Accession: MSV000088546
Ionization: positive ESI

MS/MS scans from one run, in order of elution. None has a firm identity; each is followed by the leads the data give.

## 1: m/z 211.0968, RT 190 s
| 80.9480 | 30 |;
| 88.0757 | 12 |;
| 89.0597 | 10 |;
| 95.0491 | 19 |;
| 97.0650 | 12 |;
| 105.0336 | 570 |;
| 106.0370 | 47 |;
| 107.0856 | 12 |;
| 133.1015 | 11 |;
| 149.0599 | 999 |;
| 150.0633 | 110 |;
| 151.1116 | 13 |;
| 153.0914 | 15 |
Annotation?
Likely 2-(2-Hydroxyethoxy)ethyl benzoate, O=C(OCCOCCO)c1ccccc1 (C11H14O4, [M+H]+).
Candidates for C11H14O4 [M+H]+, with the chance of each: 0.76 2-(2-Hydroxyethoxy)ethyl benzoate, O=C(OCCOCCO)c1ccccc1; 0.24 something else
Peaks: 149.0599 = C9H9O2+ (piece *CCOC(=O)c1ccccc1); 105.0336 = C7H5O+ benzoyl

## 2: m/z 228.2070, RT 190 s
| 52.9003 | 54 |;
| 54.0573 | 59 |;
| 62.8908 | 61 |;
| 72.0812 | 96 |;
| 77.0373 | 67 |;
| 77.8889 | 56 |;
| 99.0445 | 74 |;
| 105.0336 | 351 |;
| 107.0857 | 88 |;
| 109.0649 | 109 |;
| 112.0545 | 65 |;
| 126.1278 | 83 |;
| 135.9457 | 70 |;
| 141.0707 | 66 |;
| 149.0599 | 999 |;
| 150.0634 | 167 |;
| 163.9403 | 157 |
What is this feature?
Tentative composition C12H26N3O+. A better scan would help confirm this. Much of the strong signal is not assigned to this ion.

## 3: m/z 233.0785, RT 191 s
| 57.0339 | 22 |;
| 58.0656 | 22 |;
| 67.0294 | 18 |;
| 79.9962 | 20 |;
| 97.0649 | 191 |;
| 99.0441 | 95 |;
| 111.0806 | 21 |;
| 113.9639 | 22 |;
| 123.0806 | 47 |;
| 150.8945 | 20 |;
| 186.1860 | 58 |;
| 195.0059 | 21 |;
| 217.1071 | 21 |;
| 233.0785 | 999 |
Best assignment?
Tentative composition C11H14NaO4+. Class: Carboxylic acids and derivatives. A better scan would help confirm this.
Candidates for C11H14O4 [M+Na]+, with the chance of each: 0.32 Dimethyl carbate, COC(=O)C1C2C=CC(C2)C1C(=O)OC; 0.68 something else
Peaks: 233.0785 = C11H14NaO4+ (precursor); 123.0806 = C8H11O+; 111.0806 = C7H11O+; 99.0441 = C5H7O2+; 97.0649 = C6H9O+; 57.0339 = C3H5O+

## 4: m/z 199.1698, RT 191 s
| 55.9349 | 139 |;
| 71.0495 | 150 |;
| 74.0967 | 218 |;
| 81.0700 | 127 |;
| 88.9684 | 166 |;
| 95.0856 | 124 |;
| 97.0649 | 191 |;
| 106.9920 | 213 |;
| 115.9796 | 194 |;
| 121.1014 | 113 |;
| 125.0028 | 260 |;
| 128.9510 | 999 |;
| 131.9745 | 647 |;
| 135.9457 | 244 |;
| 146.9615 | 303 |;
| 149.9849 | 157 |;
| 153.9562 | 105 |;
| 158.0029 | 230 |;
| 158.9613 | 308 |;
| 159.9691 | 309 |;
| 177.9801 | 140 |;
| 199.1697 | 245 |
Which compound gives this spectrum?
Ion C12H23O2+, likely [M+H]+ of C12H22O2; structure open. Much of the strong signal is not assigned to this ion.

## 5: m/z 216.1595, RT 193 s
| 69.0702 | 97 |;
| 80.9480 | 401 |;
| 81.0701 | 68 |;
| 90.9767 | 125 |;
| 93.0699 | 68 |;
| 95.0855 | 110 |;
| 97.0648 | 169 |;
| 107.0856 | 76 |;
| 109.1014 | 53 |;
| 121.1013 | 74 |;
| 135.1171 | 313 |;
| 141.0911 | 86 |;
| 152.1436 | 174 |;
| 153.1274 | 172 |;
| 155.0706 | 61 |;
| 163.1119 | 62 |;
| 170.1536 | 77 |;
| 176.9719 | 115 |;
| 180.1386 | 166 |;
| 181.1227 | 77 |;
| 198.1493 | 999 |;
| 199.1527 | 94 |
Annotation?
Ion C11H22NO3+, likely [M+H]+ of C11H21NO3; structure open.
Candidates for C11H21NO3 [M+H]+, with the chance of each: 0.17 11-amino-11-oxoundecanoic acid, NC(=O)CCCCCCCCCC(=O)O (in silico); 0.83 something else
Peaks: 198.1493 = C11H20NO2+; 181.1227 = C11H17O2+; 180.1386 = C11H18NO+; 170.1536 = C10H20NO+; 163.1119 = C11H15O+; 153.1274 = C10H17O+; 152.1436 = C10H18N+; 141.0911 = C8H13O2+; 135.1171 = C10H15+; 121.1013 = C9H13+; 109.1014 = C8H13+; 107.0856 = C8H11+; 97.0648 = C6H9O+; 95.0855 = C7H11+; 93.0699 = C7H9+; 81.0701 = C6H9+; 69.0702 = C5H9+

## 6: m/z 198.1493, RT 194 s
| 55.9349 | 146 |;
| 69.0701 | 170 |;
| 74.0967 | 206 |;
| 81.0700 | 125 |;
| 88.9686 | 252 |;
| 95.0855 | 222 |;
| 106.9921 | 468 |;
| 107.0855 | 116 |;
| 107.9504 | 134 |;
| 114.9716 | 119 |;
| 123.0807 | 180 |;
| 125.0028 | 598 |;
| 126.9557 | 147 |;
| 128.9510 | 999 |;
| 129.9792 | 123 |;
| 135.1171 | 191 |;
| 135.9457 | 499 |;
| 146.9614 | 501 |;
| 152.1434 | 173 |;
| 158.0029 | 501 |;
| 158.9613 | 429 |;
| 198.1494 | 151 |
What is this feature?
Tentative composition C11H20NO2+. A better scan would help confirm this. Much of the strong signal is not assigned to this ion.

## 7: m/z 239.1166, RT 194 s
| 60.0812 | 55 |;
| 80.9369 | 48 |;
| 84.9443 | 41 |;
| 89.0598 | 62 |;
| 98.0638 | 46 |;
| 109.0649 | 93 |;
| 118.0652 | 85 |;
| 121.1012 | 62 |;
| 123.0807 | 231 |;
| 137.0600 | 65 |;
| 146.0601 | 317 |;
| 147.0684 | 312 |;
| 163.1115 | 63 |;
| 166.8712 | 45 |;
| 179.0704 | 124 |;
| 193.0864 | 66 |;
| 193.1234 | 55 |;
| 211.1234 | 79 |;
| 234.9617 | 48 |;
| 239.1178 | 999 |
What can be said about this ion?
Small ions: 123.0807 C8H11O+, 121.1012 C9H13+, 118.0652 C8H8N+, 109.0649 C7H9O+, 89.0598 C4H9O2+, 60.0812 C3H10N+. Formula: undetermined. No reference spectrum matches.

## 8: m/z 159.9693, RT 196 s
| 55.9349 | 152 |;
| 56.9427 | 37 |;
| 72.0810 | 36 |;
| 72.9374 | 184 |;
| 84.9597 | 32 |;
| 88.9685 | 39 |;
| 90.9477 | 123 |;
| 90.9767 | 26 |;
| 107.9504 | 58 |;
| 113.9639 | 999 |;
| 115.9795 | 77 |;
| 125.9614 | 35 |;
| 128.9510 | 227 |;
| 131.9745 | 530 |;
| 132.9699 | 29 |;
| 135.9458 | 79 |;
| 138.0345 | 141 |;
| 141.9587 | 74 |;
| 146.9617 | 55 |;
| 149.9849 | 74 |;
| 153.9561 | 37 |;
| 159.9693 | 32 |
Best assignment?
Likely inorganic or metal-containing ion.

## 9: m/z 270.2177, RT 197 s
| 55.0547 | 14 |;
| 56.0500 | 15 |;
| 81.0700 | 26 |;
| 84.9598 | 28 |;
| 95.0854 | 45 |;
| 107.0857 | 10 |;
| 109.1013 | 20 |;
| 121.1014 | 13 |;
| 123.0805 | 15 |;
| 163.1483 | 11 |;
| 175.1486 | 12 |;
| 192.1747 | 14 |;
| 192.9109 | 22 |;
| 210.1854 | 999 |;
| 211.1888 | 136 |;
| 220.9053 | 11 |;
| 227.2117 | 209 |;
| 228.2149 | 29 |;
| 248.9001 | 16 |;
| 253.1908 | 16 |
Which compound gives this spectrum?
Ion C14H28N3O2+, likely [M+H]+ of C14H27N3O2; structure open.
Peaks: 227.2117 = C13H27N2O+; 210.1854 = C13H24NO+; 95.0854 = C7H11+

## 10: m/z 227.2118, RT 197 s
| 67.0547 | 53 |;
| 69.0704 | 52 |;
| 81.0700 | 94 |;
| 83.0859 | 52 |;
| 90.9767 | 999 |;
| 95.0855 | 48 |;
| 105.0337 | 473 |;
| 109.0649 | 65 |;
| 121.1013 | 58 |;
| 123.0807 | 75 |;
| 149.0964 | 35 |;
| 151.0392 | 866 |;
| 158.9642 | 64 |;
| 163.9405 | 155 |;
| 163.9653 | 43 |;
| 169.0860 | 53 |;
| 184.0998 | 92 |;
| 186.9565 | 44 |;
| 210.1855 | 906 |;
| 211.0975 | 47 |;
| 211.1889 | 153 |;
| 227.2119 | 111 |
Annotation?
Tentative composition C13H27N2O+. A better scan would help confirm this. Much of the strong signal is not assigned to this ion.

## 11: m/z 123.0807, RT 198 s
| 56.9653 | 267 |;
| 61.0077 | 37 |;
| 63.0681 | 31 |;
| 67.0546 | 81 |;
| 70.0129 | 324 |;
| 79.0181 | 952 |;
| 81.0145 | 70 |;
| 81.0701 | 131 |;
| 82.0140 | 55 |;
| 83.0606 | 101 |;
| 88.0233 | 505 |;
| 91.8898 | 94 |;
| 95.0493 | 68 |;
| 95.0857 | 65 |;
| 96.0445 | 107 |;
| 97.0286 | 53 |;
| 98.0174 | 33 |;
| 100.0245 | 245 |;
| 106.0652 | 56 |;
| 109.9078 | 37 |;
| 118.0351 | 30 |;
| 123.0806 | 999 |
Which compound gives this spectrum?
Ion C8H11O+, likely [M+H]+ of C8H10O; structure open.

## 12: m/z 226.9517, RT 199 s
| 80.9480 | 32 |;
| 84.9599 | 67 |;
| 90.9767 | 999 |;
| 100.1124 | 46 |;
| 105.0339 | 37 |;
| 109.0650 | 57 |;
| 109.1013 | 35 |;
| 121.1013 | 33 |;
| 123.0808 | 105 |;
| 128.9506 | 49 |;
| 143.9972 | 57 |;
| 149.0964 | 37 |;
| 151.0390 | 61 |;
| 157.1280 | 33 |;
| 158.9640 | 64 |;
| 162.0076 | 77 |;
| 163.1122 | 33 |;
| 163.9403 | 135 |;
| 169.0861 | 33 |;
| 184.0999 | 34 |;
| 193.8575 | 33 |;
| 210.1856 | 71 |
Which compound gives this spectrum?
Reads as salt cluster ion (C3H3O6Na4+). A better scan would help confirm this.

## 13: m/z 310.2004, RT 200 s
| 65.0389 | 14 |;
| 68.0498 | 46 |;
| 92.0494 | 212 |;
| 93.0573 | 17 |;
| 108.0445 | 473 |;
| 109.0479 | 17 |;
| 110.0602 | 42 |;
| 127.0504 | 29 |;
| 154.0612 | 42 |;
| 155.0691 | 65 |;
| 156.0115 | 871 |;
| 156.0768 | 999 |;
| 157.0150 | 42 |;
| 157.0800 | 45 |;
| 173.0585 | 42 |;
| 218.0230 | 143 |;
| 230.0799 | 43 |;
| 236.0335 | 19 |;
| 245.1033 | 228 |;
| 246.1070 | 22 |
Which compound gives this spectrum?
Tentative composition C17H28NO4+. A better scan would help confirm this.

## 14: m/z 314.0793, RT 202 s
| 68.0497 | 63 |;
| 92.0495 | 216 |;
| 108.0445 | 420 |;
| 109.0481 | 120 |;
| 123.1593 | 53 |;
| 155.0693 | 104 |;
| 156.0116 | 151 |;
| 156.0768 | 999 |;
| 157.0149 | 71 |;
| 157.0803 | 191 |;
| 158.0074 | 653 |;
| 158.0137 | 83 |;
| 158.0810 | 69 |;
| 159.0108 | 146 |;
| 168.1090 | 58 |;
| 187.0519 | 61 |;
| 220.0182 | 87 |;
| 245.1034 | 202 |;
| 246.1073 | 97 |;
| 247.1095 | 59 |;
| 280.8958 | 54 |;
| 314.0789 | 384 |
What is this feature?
Small ions: 156.0768 C6H10N3O2+, 108.0445 C6H6NO+, 92.0495 C6H6N+, 68.0497 C4H6N+. Formula: undetermined. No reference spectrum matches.

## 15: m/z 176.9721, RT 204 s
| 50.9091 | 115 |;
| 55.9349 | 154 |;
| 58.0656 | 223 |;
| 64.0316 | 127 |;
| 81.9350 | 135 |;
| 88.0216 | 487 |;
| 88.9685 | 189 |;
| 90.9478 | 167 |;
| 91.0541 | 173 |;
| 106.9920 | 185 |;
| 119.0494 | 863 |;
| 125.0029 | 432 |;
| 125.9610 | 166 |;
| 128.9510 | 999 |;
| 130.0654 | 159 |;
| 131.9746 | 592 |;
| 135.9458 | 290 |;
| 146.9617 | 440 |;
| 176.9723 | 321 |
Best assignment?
Reads as iron adduct ion (FeC3H7NO4+).

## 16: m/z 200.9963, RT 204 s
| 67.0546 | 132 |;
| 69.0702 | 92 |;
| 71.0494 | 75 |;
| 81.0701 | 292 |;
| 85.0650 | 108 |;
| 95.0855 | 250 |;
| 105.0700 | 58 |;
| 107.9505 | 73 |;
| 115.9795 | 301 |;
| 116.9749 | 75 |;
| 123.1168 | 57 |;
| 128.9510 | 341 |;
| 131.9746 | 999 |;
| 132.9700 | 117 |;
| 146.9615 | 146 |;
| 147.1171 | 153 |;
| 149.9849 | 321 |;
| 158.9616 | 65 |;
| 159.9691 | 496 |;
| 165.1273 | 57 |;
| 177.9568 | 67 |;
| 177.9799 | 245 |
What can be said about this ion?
Likely inorganic or metal-containing ion.

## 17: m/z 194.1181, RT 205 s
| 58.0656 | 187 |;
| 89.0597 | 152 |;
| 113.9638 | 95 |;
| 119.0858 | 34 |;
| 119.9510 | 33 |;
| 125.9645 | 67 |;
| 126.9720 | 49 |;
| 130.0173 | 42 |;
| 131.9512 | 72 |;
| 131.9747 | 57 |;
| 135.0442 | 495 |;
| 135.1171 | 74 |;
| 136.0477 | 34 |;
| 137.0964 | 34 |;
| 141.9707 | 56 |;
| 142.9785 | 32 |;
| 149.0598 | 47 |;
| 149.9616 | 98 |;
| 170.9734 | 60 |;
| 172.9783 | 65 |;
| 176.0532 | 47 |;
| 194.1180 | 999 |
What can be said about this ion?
Tentative composition C11H16NO2+.
Candidates for C11H16NO2 [M]+, with the chance of each: 0.47 (3-carboxyphenyl)methyl-trimethylazanium, C[N+](C)(C)Cc1cccc(C(=O)O)c1; 0.05 (4-carboxyphenyl)methyl-trimethylazanium, C[N+](C)(C)Cc1ccc(C(=O)O)cc1; 0.48 something else
Peaks: 194.1180 = C11H16NO2+ (precursor); 149.0598 = C9H9O2+; 137.0964 = C9H13O+; 135.1171 = C10H15+; 135.0442 = C8H7O2+; 119.0858 = C9H11+; 58.0656 = C3H8N+

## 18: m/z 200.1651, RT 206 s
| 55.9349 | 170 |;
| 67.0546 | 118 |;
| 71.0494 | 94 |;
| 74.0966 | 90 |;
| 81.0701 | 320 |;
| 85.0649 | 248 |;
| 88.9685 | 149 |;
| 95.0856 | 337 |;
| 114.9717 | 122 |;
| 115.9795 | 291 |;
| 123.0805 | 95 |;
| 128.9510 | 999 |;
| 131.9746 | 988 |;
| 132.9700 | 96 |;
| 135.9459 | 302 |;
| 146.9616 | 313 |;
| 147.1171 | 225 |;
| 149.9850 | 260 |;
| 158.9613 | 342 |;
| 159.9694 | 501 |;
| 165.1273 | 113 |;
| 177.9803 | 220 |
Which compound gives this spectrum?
Tentative composition C11H22NO2+. A better scan would help confirm this. Much of the strong signal is not assigned to this ion.

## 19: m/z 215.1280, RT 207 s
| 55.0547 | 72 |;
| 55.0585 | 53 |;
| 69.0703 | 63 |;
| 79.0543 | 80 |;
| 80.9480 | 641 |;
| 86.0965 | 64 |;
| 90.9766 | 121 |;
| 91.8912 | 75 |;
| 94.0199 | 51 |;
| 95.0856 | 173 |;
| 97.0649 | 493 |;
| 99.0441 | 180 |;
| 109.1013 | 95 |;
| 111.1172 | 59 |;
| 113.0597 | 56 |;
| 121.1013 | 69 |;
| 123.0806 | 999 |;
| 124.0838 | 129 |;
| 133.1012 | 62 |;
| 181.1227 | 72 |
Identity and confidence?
Ion C11H19O4+, likely [M+H]+ of C11H18O4; structure open.
Candidates for C11H18O4 [M+H]+, with the chance of each: 0.13 COC1OC2(C)CC3CCCCC31OO2; 0.87 something else
Peaks: 133.1012 = C10H13+; 123.0806 = C8H11O+; 121.1013 = C9H13+; 113.0597 = C6H9O2+; 111.1172 = C8H15+; 109.1013 = C8H13+; 99.0441 = C5H7O2+; 97.0649 = C6H9O+; 95.0856 = C7H11+; 79.0543 = C6H7+; 69.0703 = C5H9+; 55.0547 = C4H7+

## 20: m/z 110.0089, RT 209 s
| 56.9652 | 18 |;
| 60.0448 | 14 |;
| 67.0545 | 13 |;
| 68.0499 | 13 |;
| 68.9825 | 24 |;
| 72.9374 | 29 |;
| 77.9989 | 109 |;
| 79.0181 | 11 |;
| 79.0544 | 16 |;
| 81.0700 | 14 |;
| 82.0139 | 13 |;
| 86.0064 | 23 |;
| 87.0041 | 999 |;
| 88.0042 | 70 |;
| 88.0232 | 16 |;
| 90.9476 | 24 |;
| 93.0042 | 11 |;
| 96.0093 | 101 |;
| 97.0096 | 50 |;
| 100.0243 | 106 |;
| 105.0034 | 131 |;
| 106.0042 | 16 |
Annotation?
Reads as magnesium adduct ion (MgC3H4NO2+).

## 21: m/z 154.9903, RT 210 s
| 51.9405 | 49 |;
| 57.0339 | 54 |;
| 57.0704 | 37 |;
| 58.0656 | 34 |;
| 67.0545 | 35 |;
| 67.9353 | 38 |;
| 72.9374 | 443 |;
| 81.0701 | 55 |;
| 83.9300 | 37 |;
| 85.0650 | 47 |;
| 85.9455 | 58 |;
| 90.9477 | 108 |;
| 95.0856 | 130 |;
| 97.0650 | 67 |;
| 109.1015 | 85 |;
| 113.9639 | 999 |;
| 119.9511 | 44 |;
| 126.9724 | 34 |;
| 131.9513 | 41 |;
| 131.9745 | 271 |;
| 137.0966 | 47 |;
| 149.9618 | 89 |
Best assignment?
Likely inorganic or metal-containing ion.

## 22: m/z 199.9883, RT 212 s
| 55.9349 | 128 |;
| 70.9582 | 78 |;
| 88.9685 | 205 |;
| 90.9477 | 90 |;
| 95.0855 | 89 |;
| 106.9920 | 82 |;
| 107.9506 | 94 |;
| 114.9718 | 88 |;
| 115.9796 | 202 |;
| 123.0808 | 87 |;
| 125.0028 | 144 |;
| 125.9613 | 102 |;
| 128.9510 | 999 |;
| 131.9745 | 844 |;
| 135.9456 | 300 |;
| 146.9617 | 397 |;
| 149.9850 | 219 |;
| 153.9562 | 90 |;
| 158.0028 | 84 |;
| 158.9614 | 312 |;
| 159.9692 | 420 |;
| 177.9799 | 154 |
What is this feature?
Likely inorganic or metal-containing ion.
